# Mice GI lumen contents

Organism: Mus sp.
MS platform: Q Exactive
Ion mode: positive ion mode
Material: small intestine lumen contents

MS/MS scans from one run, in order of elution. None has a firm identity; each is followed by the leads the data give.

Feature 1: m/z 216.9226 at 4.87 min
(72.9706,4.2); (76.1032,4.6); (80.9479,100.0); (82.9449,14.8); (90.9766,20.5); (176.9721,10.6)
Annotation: Probably not a sample metabolite as such: salt cluster ion, C2O2ClF3Na3+. (p = 0.97)

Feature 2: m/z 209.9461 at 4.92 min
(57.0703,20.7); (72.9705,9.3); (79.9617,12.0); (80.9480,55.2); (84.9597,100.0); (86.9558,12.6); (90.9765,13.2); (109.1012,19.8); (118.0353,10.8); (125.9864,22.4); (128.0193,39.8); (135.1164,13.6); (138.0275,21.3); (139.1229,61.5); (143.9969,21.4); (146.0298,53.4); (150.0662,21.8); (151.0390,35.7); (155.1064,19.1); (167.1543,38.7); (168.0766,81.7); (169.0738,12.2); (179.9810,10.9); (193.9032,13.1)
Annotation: No annotation.

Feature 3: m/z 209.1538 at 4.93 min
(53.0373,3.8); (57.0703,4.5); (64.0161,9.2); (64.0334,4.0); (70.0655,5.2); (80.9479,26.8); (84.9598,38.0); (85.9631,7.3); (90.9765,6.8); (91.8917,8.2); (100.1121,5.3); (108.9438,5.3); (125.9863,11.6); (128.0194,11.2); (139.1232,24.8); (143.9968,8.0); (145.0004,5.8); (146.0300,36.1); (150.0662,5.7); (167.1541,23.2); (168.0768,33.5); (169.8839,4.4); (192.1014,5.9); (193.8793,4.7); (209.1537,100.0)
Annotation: Fragments with one fitting formula: 167.1541 C10H19N2+, 139.1232 C8H15N2+, 100.1121 C6H14N+, 57.0703 C4H9+.

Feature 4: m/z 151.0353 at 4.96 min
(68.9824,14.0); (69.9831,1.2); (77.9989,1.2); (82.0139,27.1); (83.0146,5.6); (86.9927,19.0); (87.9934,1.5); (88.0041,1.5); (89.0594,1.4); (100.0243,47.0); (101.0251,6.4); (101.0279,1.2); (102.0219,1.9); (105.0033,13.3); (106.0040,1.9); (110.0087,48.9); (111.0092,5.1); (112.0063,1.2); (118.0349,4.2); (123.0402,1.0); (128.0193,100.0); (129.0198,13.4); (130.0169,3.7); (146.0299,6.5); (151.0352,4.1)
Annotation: Probably not a sample metabolite as such: magnesium adduct ion, MgC5H7N2O2+. (p = 0.79)

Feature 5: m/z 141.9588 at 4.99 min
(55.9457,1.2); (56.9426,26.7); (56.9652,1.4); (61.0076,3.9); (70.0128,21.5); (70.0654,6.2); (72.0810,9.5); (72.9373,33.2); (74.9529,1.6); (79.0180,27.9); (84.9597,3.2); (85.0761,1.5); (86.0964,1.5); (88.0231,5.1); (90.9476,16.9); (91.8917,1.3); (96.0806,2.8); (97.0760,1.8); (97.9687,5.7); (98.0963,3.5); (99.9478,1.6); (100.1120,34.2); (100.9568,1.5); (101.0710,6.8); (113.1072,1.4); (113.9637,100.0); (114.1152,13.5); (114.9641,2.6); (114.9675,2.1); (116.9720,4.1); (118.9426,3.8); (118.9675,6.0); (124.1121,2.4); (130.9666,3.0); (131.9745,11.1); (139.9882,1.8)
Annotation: Reads as inorganic or metal-containing ion. A better scan would help confirm this. (p = 0.78)

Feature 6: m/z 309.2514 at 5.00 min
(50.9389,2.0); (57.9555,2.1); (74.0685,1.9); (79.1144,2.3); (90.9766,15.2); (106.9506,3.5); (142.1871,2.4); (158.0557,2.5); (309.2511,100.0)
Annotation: Tentative composition C16H34N2NaO2+. This ion alone may not settle the call.

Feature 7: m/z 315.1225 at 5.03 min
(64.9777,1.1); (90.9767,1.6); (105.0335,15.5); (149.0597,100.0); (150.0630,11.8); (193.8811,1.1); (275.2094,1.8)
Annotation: [M+H]+ of C18H18O5, probably Diethylene glycol dibenzoate, O=C(OCCOCCOC(=O)c1ccccc1)c1ccccc1. (p = 0.84).
Peak assignments: m/z 105.0335 C7H5O+ benzoyl | m/z 149.0597 C9H9O2+ (loss of C9H10O3)
Ranked candidates for C18H18O5 [M+H]+: 0.84 Diethylene glycol dibenzoate, O=C(OCCOCCOC(=O)c1ccccc1)c1ccccc1 | 0.16 other

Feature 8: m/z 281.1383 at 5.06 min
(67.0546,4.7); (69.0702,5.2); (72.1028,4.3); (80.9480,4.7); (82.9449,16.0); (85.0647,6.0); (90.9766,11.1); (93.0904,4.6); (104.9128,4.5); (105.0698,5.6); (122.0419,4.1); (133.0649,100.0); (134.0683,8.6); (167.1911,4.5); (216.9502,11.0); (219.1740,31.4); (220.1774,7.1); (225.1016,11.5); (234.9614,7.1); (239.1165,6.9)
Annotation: Tentative composition C15H21O5+. (p = 0.59).
Peak assignments: m/z 67.0546 C5H7+ | m/z 69.0702 C5H9+ | m/z 85.0647 C5H9O+ (loss of C10H12O4) | m/z 105.0698 C8H9+ (loss of C7H12O5) | m/z 133.0649 C9H9O+ (loss of C6H12O4)
